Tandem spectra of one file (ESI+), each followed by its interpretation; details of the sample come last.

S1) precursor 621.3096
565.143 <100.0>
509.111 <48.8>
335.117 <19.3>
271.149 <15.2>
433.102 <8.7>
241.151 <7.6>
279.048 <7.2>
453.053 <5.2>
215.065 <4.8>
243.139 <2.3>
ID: Ion formula C33H51O7P2+; adduct and structure open. This scan alone may not settle the call. Much of the strong signal is not assigned to this ion. RT 718 s.

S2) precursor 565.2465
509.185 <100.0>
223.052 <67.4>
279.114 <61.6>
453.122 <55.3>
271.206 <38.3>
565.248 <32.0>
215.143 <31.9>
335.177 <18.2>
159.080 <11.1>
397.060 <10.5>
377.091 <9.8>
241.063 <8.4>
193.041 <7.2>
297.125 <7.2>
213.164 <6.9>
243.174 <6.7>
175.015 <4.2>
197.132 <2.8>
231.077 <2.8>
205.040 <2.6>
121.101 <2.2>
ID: Ion formula probably C29H43O7P2+. Estimated probability 0.58. RT 723 s.

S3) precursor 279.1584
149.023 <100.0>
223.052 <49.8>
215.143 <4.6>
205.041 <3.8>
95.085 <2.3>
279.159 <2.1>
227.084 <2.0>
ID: [M+H]+ of C16H22O4; a weak lead is Dibutyl phthalate, CCCCOC(=O)c1ccccc1C(=O)OCCCC or something close to it. Estimated probability 0.60. RT 728 s.
Structure candidates for C16H22O4 [M+H]+, most likely first: Dibutyl phthalate, CCCCOC(=O)c1ccccc1C(=O)OCCCC: 60%; Diisobutyl phthalate, CC(C)COC(=O)c1ccccc1C(=O)OCC(C)C: 9%; Octyl hydrogen phthalate, CCCCCCCCOC(=O)c1ccccc1C(=O)O: 4%; not listed: 27%

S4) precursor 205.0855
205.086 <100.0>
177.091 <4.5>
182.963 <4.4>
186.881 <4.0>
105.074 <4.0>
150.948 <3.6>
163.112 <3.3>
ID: Ion formula probably C12H13O3+. RT 735 s.

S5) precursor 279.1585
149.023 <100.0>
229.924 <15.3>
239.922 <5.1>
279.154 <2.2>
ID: Likely formula C16H22O4 ([M+H]+, ion C16H23O4+). Estimated probability 0.92. RT 737 s.
Structure candidates for C16H22O4 [M+H]+, most likely first: Dibutyl phthalate, CCCCOC(=O)c1ccccc1C(=O)OCCCC: 30%; Diisobutyl phthalate, CC(C)COC(=O)c1ccccc1C(=O)OCC(C)C: 8%; MEHP, CCCCC(CC)COC(=O)c1ccccc1C(=O)O: 5%; Octyl hydrogen phthalate, CCCCCCCCOC(=O)c1ccccc1C(=O)O: 5%; not listed: 52%

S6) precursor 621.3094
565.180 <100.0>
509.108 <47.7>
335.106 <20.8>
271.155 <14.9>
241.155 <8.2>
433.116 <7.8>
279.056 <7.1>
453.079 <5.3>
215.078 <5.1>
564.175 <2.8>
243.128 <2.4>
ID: Ion formula C33H51O7P2+; adduct and structure open. This scan alone may not settle the call. Much of the strong signal is not assigned to this ion. RT 738 s.

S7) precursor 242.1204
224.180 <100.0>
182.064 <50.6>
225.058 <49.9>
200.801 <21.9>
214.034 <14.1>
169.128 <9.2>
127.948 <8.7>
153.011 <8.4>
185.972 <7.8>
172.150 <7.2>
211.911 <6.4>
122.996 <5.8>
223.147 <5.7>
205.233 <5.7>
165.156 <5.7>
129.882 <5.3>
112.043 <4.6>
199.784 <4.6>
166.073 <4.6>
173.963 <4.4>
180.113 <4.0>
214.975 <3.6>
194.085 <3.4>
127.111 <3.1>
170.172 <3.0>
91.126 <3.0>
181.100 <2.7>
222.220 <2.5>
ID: Ion formula probably C12H20NO2S+. This scan alone may not settle the call. Much of the strong signal is not assigned to this ion. RT 740 s.

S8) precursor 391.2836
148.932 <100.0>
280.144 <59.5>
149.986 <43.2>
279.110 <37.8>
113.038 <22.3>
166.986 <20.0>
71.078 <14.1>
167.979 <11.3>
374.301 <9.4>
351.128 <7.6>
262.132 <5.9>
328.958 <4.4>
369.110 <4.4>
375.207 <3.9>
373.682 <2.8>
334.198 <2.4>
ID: Ion formula probably C24H39O4+. This scan alone may not settle the call. Much of the strong signal is not assigned to this ion. RT 745 s.

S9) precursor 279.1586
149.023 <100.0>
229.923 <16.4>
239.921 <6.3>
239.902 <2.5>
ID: Likely formula C16H22O4 ([M+H]+, ion C16H23O4+). Estimated probability 0.92. RT 746 s.
Structure candidates for C16H22O4 [M+H]+, most likely first: Dibutyl phthalate, CCCCOC(=O)c1ccccc1C(=O)OCCCC: 30%; Diisobutyl phthalate, CC(C)COC(=O)c1ccccc1C(=O)OCC(C)C: 8%; MEHP, CCCCC(CC)COC(=O)c1ccccc1C(=O)O: 5%; Octyl hydrogen phthalate, CCCCCCCCOC(=O)c1ccccc1C(=O)O: 5%; not listed: 52%

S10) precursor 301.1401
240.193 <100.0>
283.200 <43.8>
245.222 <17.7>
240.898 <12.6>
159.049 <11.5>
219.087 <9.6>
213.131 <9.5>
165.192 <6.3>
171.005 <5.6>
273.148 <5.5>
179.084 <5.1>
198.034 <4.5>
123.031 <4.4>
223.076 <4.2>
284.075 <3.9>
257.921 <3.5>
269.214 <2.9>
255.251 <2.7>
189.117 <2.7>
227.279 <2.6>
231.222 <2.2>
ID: Ion formula probably C16H22NaO4+. This scan alone may not settle the call. Much of the strong signal is not assigned to this ion. RT 747 s.

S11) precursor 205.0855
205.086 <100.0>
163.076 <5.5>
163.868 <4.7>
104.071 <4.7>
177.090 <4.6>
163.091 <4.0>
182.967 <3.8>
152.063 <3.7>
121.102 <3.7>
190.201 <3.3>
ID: Ion formula probably C12H13O3+. RT 747 s.

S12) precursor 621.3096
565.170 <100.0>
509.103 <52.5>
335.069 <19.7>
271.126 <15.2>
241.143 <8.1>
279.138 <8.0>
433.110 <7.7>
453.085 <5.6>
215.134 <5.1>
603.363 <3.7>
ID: Ion formula C33H51O7P2+; adduct and structure open. This scan alone may not settle the call. Much of the strong signal is not assigned to this ion. RT 751 s.

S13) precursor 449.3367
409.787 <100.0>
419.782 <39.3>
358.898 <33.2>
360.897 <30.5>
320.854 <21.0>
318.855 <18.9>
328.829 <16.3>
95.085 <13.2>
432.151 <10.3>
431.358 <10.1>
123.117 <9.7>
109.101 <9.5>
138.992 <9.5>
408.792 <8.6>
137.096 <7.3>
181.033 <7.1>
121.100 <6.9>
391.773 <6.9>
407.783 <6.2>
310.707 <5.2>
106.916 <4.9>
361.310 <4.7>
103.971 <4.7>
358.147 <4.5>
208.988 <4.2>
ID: Ion formula probably C26H45N2O4+. This scan alone may not settle the call. RT 752 s.

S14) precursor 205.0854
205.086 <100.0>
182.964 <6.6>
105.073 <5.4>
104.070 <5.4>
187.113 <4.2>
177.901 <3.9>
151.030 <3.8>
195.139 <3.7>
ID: Ion formula probably C12H13O3+. This scan alone may not settle the call. RT 756 s.

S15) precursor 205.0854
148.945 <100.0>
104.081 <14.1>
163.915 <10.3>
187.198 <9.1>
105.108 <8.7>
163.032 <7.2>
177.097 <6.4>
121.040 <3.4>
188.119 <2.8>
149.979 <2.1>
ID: Ion formula probably C12H13O3+. This scan alone may not settle the call. Much of the strong signal is not assigned to this ion. RT 756 s.

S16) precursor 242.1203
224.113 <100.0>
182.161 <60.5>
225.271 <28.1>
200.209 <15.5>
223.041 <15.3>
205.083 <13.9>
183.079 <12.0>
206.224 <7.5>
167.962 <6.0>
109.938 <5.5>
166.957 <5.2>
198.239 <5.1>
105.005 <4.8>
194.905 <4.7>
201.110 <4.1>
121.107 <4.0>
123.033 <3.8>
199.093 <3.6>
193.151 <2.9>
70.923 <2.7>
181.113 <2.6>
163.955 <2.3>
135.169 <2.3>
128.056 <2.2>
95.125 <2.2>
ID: Ion formula probably C12H20NO2S+. This scan alone may not settle the call. Much of the strong signal is not assigned to this ion. RT 759 s.

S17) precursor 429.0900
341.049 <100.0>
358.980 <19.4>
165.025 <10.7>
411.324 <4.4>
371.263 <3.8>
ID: Likely inorganic or metal-containing ion. This scan alone may not settle the call. Estimated probability 0.78. RT 760 s.

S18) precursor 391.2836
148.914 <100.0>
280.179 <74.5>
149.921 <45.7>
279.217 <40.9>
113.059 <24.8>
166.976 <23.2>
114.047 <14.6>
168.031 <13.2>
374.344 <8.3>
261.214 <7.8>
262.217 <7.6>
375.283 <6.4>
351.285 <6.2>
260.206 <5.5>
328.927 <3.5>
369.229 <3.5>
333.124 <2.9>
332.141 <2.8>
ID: Ion formula probably C24H39O4+. This scan alone may not settle the call. Much of the strong signal is not assigned to this ion. RT 762 s.

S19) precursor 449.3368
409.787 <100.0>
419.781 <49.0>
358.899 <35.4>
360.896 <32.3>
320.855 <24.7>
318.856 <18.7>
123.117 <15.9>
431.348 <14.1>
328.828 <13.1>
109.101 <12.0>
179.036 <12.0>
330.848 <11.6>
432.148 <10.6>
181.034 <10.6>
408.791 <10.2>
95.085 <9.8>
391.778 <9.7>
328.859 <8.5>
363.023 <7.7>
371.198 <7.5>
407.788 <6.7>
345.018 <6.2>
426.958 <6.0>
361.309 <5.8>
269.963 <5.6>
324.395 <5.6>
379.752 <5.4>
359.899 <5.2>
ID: Ion formula probably C26H45N2O4+. This scan alone may not settle the call. Much of the strong signal is not assigned to this ion. RT 764 s.

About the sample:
Organism or sample type: Homo sapiens
Instrument: LTQ Velos ETD
Material: blood plasma
Clinical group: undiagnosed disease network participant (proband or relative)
Method: LC-MS/MS lipidomics positive mode
Dataset: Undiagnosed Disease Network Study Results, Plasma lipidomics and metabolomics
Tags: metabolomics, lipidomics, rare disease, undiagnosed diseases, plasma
